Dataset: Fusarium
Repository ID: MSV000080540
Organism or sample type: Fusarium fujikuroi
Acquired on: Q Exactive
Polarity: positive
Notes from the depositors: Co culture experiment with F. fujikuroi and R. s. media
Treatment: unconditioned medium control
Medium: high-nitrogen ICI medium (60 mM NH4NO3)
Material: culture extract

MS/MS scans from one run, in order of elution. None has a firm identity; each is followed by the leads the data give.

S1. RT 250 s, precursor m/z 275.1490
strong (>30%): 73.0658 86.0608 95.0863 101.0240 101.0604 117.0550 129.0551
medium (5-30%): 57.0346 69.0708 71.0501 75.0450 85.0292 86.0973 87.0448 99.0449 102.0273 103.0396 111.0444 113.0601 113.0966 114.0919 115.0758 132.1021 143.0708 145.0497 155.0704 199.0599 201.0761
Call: Mass differences fit C6H10O5 to 113.0966, C6H12O6 to 95.0863. Small ions: 129.0551 C6H9O3+, 117.0550 C5H9O3+, 115.0758 C6H11O2+, 114.0919 C6H12NO+, 113.0966 C7H13O+, 113.0601 C6H9O2+, 111.0444 C6H7O2+, 103.0396 C4H7O3+, 101.0604 C5H9O2+, 101.0240 C4H5O3+, 99.0449 C5H7O2+, 95.0863 C7H11+, 87.0448 C4H7O2+, 86.0973 C5H12N+, 86.0608 C4H8NO+, 85.0292 C4H5O2+, 75.0450 C3H7O2+, 73.0658 C4H9O+, 71.0501 C4H7O+, 69.0708 C5H9+. Often a marker: 86.0973 (leucine or isoleucine immonium); isomers are possible.

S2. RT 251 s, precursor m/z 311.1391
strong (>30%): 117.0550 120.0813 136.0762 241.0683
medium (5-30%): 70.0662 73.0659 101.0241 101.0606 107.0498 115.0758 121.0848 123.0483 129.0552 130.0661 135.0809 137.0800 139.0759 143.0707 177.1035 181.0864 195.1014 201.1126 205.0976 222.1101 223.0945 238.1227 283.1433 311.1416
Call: Ion formula probably C18H19N2O3+.
Assigned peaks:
  311.1416: precursor
  238.1227: C16H16NO+ loss of C2H3NO2
  205.0976: C11H13N2O2+
  195.1014: C11H15O3+
  181.0864: C10H13O3+
  177.1035: C10H13N2O+
  139.0759: C8H11O2+
  136.0762: C8H10NO+
  135.0809: C9H11O+
  130.0661: C9H8N+
  129.0552: C6H9O3+
  120.0813: C8H10N+
  117.0550: C5H9O3+
  115.0758: C6H11O2+
  107.0498: C7H7O+
  101.0606: C5H9O2+
  101.0241: C4H5O3+
  73.0659: C4H9O+
  70.0662: C4H8N+
Ranked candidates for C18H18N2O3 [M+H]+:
  cyclo(L-Tyr-Phe), O=C1NC(Cc2ccc(O)cc2)C(=O)NC1Cc1ccccc1, p=37%
  not listed, p=63%

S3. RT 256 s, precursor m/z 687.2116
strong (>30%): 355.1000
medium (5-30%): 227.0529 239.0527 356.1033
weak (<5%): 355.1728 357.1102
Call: Tentative formulas, best first: C28H40NaO18+ 0.36.
